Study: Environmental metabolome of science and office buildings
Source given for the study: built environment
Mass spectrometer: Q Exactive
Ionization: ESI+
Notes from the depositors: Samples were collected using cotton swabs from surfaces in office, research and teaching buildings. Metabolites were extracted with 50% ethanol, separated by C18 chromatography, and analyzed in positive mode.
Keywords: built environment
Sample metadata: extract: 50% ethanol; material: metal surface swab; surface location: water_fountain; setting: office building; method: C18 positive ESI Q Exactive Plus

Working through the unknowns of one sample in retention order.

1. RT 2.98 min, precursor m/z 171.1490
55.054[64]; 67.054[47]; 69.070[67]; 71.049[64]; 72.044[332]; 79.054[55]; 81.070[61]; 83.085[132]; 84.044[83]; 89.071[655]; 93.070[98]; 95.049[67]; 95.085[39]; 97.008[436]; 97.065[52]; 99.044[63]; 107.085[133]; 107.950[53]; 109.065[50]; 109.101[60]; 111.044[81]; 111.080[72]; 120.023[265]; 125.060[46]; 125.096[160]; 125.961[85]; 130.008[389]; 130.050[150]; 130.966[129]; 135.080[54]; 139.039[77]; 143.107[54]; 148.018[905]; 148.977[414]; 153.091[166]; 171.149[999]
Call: The ion is C9H19N2O+. A better scan would help confirm this. Some main peaks are unassigned, so the spectrum may be mixed.

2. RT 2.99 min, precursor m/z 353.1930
81.070[9] [C6H9+]; 87.044[20] [C4H7O2+]; 89.060[26] [C4H9O2+]; 91.054[12] [C7H7+]; 98.975[32]; 99.044[11] [C5H7O2+]; 101.060[18] [C5H9O2+]; 111.044[23] [C6H7O2+]; 115.039[16] [C5H7O3+]; 116.986[23]; 129.054[22] [C6H9O3+]; 133.086[9] [C6H13O3+]; 134.996[11]; 147.065[11] [C6H11O4+]; 158.996[28]; 167.070[35] [C9H11O3+]; 168.073[11]; 177.007[27]; 181.049[25] [C9H9O4+]; 185.081[14] [C9H13O4+]; 189.076[31] [C8H13O5+]; 203.091[41] [C9H15O5+]; 204.094[8]; 219.101[12]; 249.112[33]; 250.115[18]; 253.038[8]; 295.150[13]; 317.122[45]; 318.126[14]; 320.101[14]; 321.104[15]; 332.112[20]; 335.147[20]; 335.183[26] [C17H28NaO5+ (H2O lost)]; 353.193[999] [C17H30NaO6+ precursor]
Call: Ion C17H30NaO6+, likely [M+Na]+ of C17H30O6; structure open. (p = 0.77)

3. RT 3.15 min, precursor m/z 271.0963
81.070[33] [C6H9+]; 85.065[29] [C5H9O+]; 91.054[65] [C7H7+]; 95.049[41] [C6H7O+]; 95.085[30]; 99.044[41] [C5H7O2+]; 119.049[96] [C8H7O+]; 121.065[44] [C8H9O+]; 123.044[46] [C7H7O2+]; 123.080[27] [C8H11O+]; 137.060[46] [C8H9O2+]; 149.060[42] [C9H9O2+]; 153.070[74] [C12H9+]; 155.085[72] [C12H11+]; 165.070[261] [C13H9+]; 181.064[49] [C13H9O+ (C3H6O3 lost)]; 183.080[341] [C13H11O+ (C3H4O3 lost)]; 184.084[29]; 193.064[111] [C14H9O+ (C2H6O3 lost)]; 207.044[42]; 207.101[28]; 207.138[32]; 211.075[401] [C14H11O2+ (C2H4O2 lost)]; 212.081[58]; 217.086[31] [C13H13O3+ (C3H2O lost)]; 217.122[37]; 221.059[129] [C15H9O2+ (CH6O2 lost)]; 225.092[31]; 228.078[41] [C14H12O3+•]; 235.095[49]; 235.130[43]; 239.070[93] [C15H11O3+ (CH4O lost)]; 242.094[44] [C15H14O3+•]; 243.101[52] [C15H15O3+ (CO lost)]; 253.110[28]; 271.096[999] [C16H15O4+ precursor]
Call: [M+H]+ of C16H14O4; a weak lead is COc1cc(C=Cc2ccc(O)c(C=O)c2)ccc1O or something close to it. Likely class: Stilbenes. (p = 0.50).
Chance of each structure for C16H14O4 [M+H]+: COc1cc(C=Cc2ccc(O)c(C=O)c2)ccc1O (12%) | COc1cc(C=Cc2ccc(O)cc2)cc(C=O)c1O (in silico) (5%) | other (83%)

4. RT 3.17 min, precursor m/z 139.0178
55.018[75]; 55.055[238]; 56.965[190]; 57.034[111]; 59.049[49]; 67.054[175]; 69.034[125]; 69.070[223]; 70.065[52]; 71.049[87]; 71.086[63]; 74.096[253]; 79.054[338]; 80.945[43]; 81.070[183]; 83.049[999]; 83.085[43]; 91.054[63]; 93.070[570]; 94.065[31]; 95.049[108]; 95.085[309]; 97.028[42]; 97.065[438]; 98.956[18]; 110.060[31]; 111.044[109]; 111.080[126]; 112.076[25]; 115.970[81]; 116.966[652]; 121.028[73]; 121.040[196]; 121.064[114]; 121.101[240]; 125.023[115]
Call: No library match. No confident formula. Low-mass fragments fit 57.034 C3H5O+, 55.055 C4H7+.

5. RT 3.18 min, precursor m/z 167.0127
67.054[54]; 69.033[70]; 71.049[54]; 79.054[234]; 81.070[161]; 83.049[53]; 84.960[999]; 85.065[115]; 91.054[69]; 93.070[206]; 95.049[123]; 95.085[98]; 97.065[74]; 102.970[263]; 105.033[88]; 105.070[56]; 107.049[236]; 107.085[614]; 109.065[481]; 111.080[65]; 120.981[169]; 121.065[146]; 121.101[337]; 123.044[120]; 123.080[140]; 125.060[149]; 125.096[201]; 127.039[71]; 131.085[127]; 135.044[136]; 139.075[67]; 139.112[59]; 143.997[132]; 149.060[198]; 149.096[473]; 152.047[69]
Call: Likely calcium adduct ion: CaC5H7N2O2+. (p = 0.54)

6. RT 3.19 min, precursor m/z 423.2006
99.044[34]; 107.049[57] [C7H7O+]; 121.065[29]; 123.044[26]; 125.060[28]; 131.049[41] [C9H7O+]; 133.065[36]; 137.059[40] [C8H9O2+]; 137.096[40] [C9H13O+]; 140.069[27]; 151.039[24]; 151.075[39]; 161.059[70] [C10H9O2+]; 161.096[100] [C11H13O+]; 163.075[182] [C10H11O2+]; 165.091[145] [C10H13O2+]; 167.070[999] [C9H11O3+]; 168.074[74]; 173.060[25]; 175.075[31]; 176.079[27]; 179.070[37]; 181.086[65] [C10H13O3+]; 187.075[33]; 189.091[52] [C12H13O2+]; 193.086[226] [C11H13O3+]; 207.101[135] [C12H15O3+]; 208.105[25]; 219.101[25]; 225.112[35]; 233.117[40]; 237.111[27]; 355.154[40] [C21H23O5+ (CH8O3 lost)]; 365.156[26]; 405.188[92]; 423.198[858] [C22H31O8+ precursor]
Call: The ion is C22H31O8+. A better scan would help confirm this. (p = 0.93)

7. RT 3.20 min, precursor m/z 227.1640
69.033[86] [C4H5O+]; 71.049[352] [C4H7O+]; 81.070[126] [C6H9+]; 85.065[112] [C5H9O+]; 93.070[148] [C7H9+]; 95.085[135] [C7H11+]; 97.065[83] [C6H9O+]; 99.044[323] [C5H7O2+]; 99.080[272] [C6H11O+]; 100.112[104]; 101.060[71] [C5H9O2+]; 105.070[71] [C8H9+]; 107.085[156] [C8H11+]; 109.065[87] [C7H9O+]; 109.101[999] [C8H13+]; 111.080[68] [C7H11O+]; 119.085[87] [C9H11+]; 121.101[179] [C9H13+]; 123.080[506] [C8H11O+]; 123.117[78] [C9H15+]; 125.096[145] [C8H13O+]; 127.075[172] [C7H11O2+]; 127.112[401] [C8H15O+]; 133.101[226] [C10H13+ (C3H10O3 lost)]; 135.080[85]; 139.112[70] [C9H15O+ (C4H8O2 lost)]; 149.132[194] [C11H17+ (C2H6O3 lost)]; 151.112[818] [C10H15O+ (C3H8O2 lost)]; 153.091[85] [C9H13O2+ (C4H10O lost)]; 167.070[87]; 167.143[98] [C11H19O+ (C2H4O2 lost)]; 169.122[173] [C10H17O2+ (C3H6O lost)]; 173.132[194] [C13H17+ (3 H2O lost)]; 191.143[327] [C13H19O+ (2 H2O lost)]; 209.153[680] [C13H21O2+ (H2O lost)]; 227.164[91] [C13H23O3+ precursor]
Call: Ion C13H23O3+, likely [M+H]+ of C13H22O3; structure open. (p = 0.90).
Chance of each structure for C13H22O3 [M+H]+: 6,6-dimethyl-2,5,10-undecanetrione, CC(=O)CCCC(C)(C)C(=O)CCC(C)=O (17%) | other (83%)

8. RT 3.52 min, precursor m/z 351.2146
85.065[22] [C5H9O+]; 91.054[30] [C7H7+]; 95.086[26] [C7H11+]; 97.028[33] [C5H5O2+]; 99.044[52] [C5H7O2+]; 101.060[22] [C5H9O2+]; 107.085[21] [C8H11+]; 109.065[28] [C7H9O+]; 111.080[21] [C7H11O+]; 123.081[24] [C8H11O+]; 125.096[34] [C8H13O+]; 128.986[21]; 149.096[30] [C10H13O+]; 153.091[24] [C9H13O2+]; 161.060[26] [C10H9O2+]; 165.091[24] [C10H13O2+]; 167.070[70] [C9H11O3+]; 167.106[21] [C10H15O2+]; 181.050[23] [C9H9O4+]; 183.101[35] [C10H15O3+]; 189.127[22] [C13H17O+]; 193.044[21]; 195.102[32] [C11H15O3+]; 209.117[29] [C12H17O3+]; 218.128[24]; 219.017[20]; 236.139[47]; 251.125[33]; 291.099[22]; 293.174[48] [C17H25O4+ (C3H6O lost)]; 310.088[72]; 315.195[35] [C20H27O3+ (2 H2O lost)]; 319.094[42]; 333.168[63]; 333.206[64] [C20H29O4+ (H2O lost)]; 351.215[999] [C20H31O5+ precursor]
Call: Tentative composition C20H31O5+. A better scan would help confirm this. (p = 0.75)
